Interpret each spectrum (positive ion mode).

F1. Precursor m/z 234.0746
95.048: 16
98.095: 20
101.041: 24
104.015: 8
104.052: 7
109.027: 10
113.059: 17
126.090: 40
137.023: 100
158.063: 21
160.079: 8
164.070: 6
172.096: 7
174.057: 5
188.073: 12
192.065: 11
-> Neutral losses: C2H2O to 192.065. Candidate ion formulas, none certain: C12H12NO4+ 0.53. The first would be C12H11NO4 as [M+H]+. Under C12H12NO4+: main product ions: 192.065 C10H10NO3+, 164.070 C9H10NO2+, 137.023 C7H5O3+, 113.059 C6H9O2+, 109.027 C6H5O2+, 95.048 C6H7O+. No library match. Elutes at 286 s.

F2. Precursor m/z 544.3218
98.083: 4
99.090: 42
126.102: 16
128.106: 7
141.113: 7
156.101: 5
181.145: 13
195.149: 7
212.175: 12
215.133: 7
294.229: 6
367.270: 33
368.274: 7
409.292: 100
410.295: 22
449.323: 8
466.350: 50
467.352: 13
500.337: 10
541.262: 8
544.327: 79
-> Neutral losses: CO2 to 500.337. Fragments with one fitting formula: 99.090 C5H11N2+. No confident formula. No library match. Elutes at 286 s.

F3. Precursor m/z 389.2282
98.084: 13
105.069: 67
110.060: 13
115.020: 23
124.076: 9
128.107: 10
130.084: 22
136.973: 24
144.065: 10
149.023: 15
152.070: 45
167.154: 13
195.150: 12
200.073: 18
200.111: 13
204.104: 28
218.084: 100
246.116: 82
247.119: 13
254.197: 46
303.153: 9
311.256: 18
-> Fragments with one fitting formula: 167.154 C10H19N2+. No confident formula. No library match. Elutes at 287 s.

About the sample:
Organism or sample type: Photorhabdus or Xenorhabdus
Acquired on: impact
Preparation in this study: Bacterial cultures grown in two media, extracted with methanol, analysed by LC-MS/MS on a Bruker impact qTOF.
Study design: A screen of 114 Photorhabdus and Xenorhabdus strains from Thailand, each extracted with methanol after growth in two different media. The aim is to profile the secondary metabolites of the strains.
Method: Bruker impact qTOF LC-MS/MS
Extract: methanol
Material: bacterial culture extract
Study: PhotoXeno Thai screen
MassIVE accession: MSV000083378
